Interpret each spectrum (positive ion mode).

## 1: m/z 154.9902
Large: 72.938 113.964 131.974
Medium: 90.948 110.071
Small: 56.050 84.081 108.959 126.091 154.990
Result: Likely inorganic or metal-containing ion. RT 59 s.

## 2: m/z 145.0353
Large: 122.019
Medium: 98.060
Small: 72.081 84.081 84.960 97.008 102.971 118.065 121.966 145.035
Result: No annotation. RT 60 s.

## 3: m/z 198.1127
Large: 89.042 134.096 [C9H12N+ (CH2O2 + H2O lost)] 180.114 198.112 [C10H16NO3+ precursor]
Medium: 84.081 [C5H10N+] 86.097 [C5H12N+] 152.107 [C9H14NO+ (CH2O2 lost)]
Small: 98.060 [C5H8NO+] 135.100 137.071
Result: Best ion formula, uncertain: C10H16NO3+. RT 61 s.

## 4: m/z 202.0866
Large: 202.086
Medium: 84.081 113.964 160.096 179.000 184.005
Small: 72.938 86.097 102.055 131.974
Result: Best ion formula, uncertain: C12H12NO2+. This scan alone may not settle the call. RT 61 s.

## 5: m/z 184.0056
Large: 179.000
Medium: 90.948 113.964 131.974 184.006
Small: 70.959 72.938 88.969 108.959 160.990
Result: Likely inorganic or metal-containing ion. RT 62 s.

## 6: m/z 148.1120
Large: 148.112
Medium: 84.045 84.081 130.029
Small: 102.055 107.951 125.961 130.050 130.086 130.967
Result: Best ion formula, uncertain: C10H14N+. Possibly formed in the source. RT 63 s.

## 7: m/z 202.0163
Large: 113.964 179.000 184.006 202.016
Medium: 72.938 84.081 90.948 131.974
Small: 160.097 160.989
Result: Reads as iron adduct ion (FeC6H12NO3+). RT 63 s.

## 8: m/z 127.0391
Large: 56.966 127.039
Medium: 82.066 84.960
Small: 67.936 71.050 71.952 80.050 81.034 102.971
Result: Composition C6H7O3+; not identified further. This scan alone may not settle the call. Much of the strong signal is not assigned to this ion. RT 65 s.

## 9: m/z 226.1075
Large: 126.055 [C6H8NO2+] 134.096 [C9H12N+ (C2H4O4 lost)] 161.107 226.107 [C11H16NO4+ precursor]
Medium: 55.055 [C4H7+] 84.081 [C5H10N+] 101.060 [C5H9O2+] 180.101 [C10H14NO2+ (CH2O2 lost)] 197.129
Small: 135.100
Result: Ion C11H16NO4+, likely [M+H]+ of C11H15NO4; structure open. RT 65 s.
Chance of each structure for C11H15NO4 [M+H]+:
- 5-(3-hydroxy-2-methyl-4-oxo-1-pyridinyl)pentanoic acid, Cc1c(O)c(=O)ccn1CCCCC(=O)O, p=0.16
- something else, p=0.84

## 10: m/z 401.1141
Large: 303.137 [C13H23N2O4S+ (H3PO4 lost)]
Medium: 84.081 [C5H10N+] 86.097 [C5H12N+] 159.059 [C6H11N2OS+]
Small: 70.066 [C4H8N+] 110.071 116.071 [C5H10NO2+] 142.087 [C7H12NO2+] 184.097 [C9H14NO3+] 304.140
Result: [M+H]+ of C13H25N2O8PS; best candidate, uncertain: S-acetylphosphopantotheine, CC(=O)SCCNC(=O)CCNC(=O)C(O)C(C)(C)COP(=O)(O)O. RT 66 s.
Chance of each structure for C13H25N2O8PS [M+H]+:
- S-acetylphosphopantotheine, CC(=O)SCCNC(=O)CCNC(=O)C(O)C(C)(C)COP(=O)(O)O, p=0.66
- something else, p=0.34

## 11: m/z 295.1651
Large: 86.097 [C5H12N+]
Medium: 295.165 [C15H23N2O4+ precursor]
Small: 70.066 [C4H8N+] 84.081 [C5H10N+] 87.100 100.076 [C5H10NO+] 120.081 [C8H10N+] 136.076 [C8H10NO+] 165.054 182.081 [C9H12NO3+]
Result: [M+H]+ of C15H22N2O4; a weak lead is H-Leu-Tyr-OH, CC(C)CC(N)C(=O)NC(Cc1ccc(O)cc1)C(=O)O or something close to it. Likely class: Carboxylic acids and derivatives. RT 66 s.
Chance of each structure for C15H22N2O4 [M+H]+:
- H-Leu-Tyr-OH, CC(C)CC(N)C(=O)NC(Cc1ccc(O)cc1)C(=O)O, p=0.53
- Ile-Tyr, CCC(C)C(N)C(=O)NC(Cc1ccc(O)cc1)C(=O)O, p=0.11
- something else, p=0.36

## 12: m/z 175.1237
Large: 148.112 [C10H14N+ (HCN lost)] 175.123 [C11H15N2+ precursor]
Medium: 70.066 [C4H8N+] 116.071 146.060
Small: 60.056 71.050 84.081 [C5H10N+ (C6H5N lost)] 130.098 147.064
Result: Ion C11H15N2+, likely [M+H]+ of C11H14N2; structure open. RT 67 s.

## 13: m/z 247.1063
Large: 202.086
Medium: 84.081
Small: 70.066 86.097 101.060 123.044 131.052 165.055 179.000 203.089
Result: Neutral losses: CH3NO to 202.086. Low-mass fragments fit 123.044 C7H7O2+, 101.060 C5H9O2+, 86.097 C5H12N+, 84.081 C5H10N+, 70.066 C4H8N+. Often a marker: 84.081 (lysine or pipecolate immonium); isomers are possible. RT 67 s.

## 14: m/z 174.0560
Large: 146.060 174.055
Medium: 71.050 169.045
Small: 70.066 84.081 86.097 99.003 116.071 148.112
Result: No annotation. RT 68 s.

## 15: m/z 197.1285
Large: 134.096 [C9H12N+ (CH5NO2 lost)]
Medium: 84.081 [C5H10N+] 197.128 [C10H17N2O2+ precursor]
Small: 86.097 [C5H12N+] 89.043 130.086 [C6H12NO2+ (piece *CCCCC(N)C(=O)O)] 136.076 [C8H10NO+ (C2H7NO lost)] 153.102 [C8H13N2O+ (C2H4O lost)] 178.086 180.100
Result: [M+H]+ of C10H16N2O2, probably alpha-Amino-1H-pyrrole-1-hexanoic acid, NC(CCCCn1cccc1)C(=O)O. Likely class: Carboxylic acids and derivatives. RT 68 s.
Chance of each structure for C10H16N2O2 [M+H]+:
- alpha-Amino-1H-pyrrole-1-hexanoic acid, NC(CCCCn1cccc1)C(=O)O, p=0.70
- something else, p=0.30

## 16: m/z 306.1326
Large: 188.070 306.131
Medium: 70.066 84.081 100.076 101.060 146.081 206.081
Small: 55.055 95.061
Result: Low-mass fragments fit 146.081 C6H12NO3+, 101.060 C5H9O2+, 100.076 C5H10NO+, 95.061 C5H7N2+, 84.081 C5H10N+. Often a marker: 84.081 (lysine or pipecolate immonium); isomers are possible. RT 69 s.

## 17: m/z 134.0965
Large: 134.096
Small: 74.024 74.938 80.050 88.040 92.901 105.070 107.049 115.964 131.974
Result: Best ion formula, uncertain: C9H12N+. This spectrum alone may not be enough to confirm it. RT 69 s.

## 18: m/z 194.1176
Large: 194.117 [C11H16NO2+ precursor]
Medium: 135.044 [C8H7O2+ (C3H9N lost)]
Small: 58.066 [C3H8N+] 84.081 [C5H10N+] 105.070 [C8H9+ (C3H7NO2 lost)] 107.050 [C7H7O+ (C4H9NO lost)] 136.047 148.075 [C9H10NO+ (C2H6O lost)] 148.112 [C10H14N+ (CH2O2 lost)] 188.924
Result: [M]+ of C11H16NO2; best candidate, uncertain: (4-carboxyphenyl)methyl-trimethylazanium, C[N+](C)(C)Cc1ccc(C(=O)O)cc1. RT 69 s.
Chance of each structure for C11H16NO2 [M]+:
- (4-carboxyphenyl)methyl-trimethylazanium, C[N+](C)(C)Cc1ccc(C(=O)O)cc1, p=0.55
- (3-carboxyphenyl)methyl-trimethylazanium, C[N+](C)(C)Cc1cccc(C(=O)O)c1, p=0.06
- something else, p=0.39

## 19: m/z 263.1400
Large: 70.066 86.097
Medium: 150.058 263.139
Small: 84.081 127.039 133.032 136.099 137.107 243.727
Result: Low-mass fragments fit 137.107 C8H13N2+, 127.039 C6H7O3+, 86.097 C5H12N+, 84.081 C5H10N+, 70.066 C4H8N+. Often a marker: 86.097 (leucine or isoleucine immonium), 70.066 (proline immonium); isomers are possible. RT 70 s.

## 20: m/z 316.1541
Large: 316.154 [C18H22NO4+ precursor]
Medium: 70.066 [C4H8N+] 157.097 216.102 [C13H14NO2+] 229.154
Small: 84.081 [C5H10N+] 86.097 [C5H12N+] 101.060 [C5H9O2+] 185.092 285.135 [C17H19NO3+•]
Result: Composition C18H22NO4+; not identified further. This scan alone may not settle the call. RT 70 s.

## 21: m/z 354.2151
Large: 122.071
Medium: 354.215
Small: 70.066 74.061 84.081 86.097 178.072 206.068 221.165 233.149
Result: Low-mass fragments fit 122.071 C6H8N3+, 84.081 C5H10N+, 74.061 C3H8NO+. RT 70 s.

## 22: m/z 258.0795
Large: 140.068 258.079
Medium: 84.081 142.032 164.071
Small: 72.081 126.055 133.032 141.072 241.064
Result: Best ion formula, uncertain: C11H16NO4S+. This scan alone may not settle the call. RT 71 s.

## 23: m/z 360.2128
Large: 86.097 [C5H12N+]
Medium: 84.081 [C5H10N+] 199.180 [C11H23N2O+]
Small: 70.066 [C4H8N+] 112.061 116.071 [C5H10NO2+] 129.103 [C6H13N2O+] 130.086 [C6H12NO2+] 227.174 307.165 [C16H23N2O4+ (2 H2O + NH3 lost)]
Result: Ion C16H30N3O6+, likely [M+H]+ of C16H29N3O6; structure open. RT 71 s.
Chance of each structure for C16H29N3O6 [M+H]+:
- Ile-Ile-Asp, CCC(C)C(N)C(=O)NC(C(=O)NC(CC(=O)O)C(=O)O)C(C)CC, p=0.11
- Ile-Leu-Asp, CCC(C)C(N)C(=O)NC(CC(C)C)C(=O)NC(CC(=O)O)C(=O)O, p=0.09
- Leu-Ile-Asp, CCC(C)C(NC(=O)C(N)CC(C)C)C(=O)NC(CC(=O)O)C(=O)O, p=0.08
- Leu-Leu-Asp, CC(C)CC(N)C(=O)NC(CC(C)C)C(=O)NC(CC(=O)O)C(=O)O, p=0.06
- something else, p=0.66

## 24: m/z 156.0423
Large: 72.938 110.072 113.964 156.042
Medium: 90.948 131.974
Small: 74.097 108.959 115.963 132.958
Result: No annotation. RT 74 s.

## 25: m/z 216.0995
Large: 157.026 [C8H6NaO2+ (C3H9N lost)]
Medium: 70.066 [C4H8N+] 84.081 [C5H10N+]
Small: 76.110 86.097 [C5H12N+] 104.071 [C4H10NO2+] 111.035 182.033 198.106 216.099 [C11H15NNaO2+ precursor]
Result: Ion C11H15NNaO2+, likely [M+Na]+ of C11H15NO2; structure open. This scan alone may not settle the call. RT 76 s.

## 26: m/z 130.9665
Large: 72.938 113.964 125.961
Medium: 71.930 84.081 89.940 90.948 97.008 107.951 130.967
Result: Likely inorganic or metal-containing ion. RT 76 s.

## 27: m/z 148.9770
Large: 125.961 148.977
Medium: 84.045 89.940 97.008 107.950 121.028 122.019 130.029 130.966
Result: Reads as iron adduct ion (FeC2H7NO3+). RT 77 s.

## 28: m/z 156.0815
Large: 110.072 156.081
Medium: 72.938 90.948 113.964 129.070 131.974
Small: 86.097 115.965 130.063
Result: Best ion formula, uncertain: C11H10N+. RT 79 s.

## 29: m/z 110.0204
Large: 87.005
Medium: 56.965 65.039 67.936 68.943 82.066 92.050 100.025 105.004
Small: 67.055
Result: Reads as magnesium adduct ion (MgC2H4N3O+). This scan alone may not settle the call. RT 82 s.

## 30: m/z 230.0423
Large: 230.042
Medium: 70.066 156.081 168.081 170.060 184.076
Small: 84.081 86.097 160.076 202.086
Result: No annotation. RT 83 s.

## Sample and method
Species: Rattus norvegicus
MS platform: Q Exactive
Method: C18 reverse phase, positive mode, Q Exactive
Extract: methanol-water methanol-water (1:1)
Time: time point 1
Treatment: prebiotic diet (GOS and polydextrose)
Strain: Sprague Dawley
Material: feces
Latitude and longitude as deposited: 42.06 N, 87.67 W
Dataset: ONR Primary - Stool and Plasma
